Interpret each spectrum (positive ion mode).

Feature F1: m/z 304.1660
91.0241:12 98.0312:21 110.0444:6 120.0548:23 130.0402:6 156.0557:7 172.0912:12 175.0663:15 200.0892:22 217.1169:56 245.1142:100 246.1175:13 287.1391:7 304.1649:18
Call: Reads as magnesium adduct ion (MgC14H29O3Cl+). RT 1.0 min.

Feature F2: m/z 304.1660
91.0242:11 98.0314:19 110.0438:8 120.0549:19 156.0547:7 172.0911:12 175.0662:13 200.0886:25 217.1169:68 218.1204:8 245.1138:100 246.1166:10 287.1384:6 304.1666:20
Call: Reads as magnesium adduct ion (MgC14H29O3Cl+). RT 1.1 min.

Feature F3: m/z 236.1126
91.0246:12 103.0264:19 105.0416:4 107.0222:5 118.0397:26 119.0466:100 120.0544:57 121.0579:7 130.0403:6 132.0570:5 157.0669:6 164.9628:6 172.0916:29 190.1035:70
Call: Small ions: 130.0403 C7H4N3+, 118.0397 C6H4N3+. RT 1.1 min.

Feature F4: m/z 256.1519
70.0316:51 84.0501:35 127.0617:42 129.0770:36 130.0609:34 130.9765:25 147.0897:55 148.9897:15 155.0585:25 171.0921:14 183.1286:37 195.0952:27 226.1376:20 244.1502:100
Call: Unknown. RT 1.1 min.

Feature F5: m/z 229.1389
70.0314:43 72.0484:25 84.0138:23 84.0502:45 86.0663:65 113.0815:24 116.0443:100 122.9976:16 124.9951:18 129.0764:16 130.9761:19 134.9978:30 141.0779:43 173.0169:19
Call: No annotation. RT 1.1 min.

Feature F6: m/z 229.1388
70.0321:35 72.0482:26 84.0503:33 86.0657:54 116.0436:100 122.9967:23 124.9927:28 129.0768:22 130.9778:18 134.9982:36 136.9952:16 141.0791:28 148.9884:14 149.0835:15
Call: No annotation. RT 1.2 min.

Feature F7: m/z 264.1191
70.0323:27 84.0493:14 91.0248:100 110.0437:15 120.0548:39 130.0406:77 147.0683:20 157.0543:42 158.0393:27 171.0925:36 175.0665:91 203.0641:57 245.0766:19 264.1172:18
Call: Unassigned. RT 1.2 min.

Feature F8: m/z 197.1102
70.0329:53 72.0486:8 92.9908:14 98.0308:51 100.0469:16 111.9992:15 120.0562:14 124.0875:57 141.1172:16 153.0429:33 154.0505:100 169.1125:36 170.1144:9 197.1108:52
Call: Unassigned. RT 1.2 min.

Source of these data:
Species: Staphylococcus sp.
Instrument: impact HD
Preparation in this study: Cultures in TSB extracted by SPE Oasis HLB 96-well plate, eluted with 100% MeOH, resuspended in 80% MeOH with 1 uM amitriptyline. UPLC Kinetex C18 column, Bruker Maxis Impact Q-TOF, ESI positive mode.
Material: culture extract of skin isolate
Setting: human skin isolate
Medium: TSB
Extract: SPE HLB, 100% MeOH elution
Study: Human Skin Microbiome Isolates
Repository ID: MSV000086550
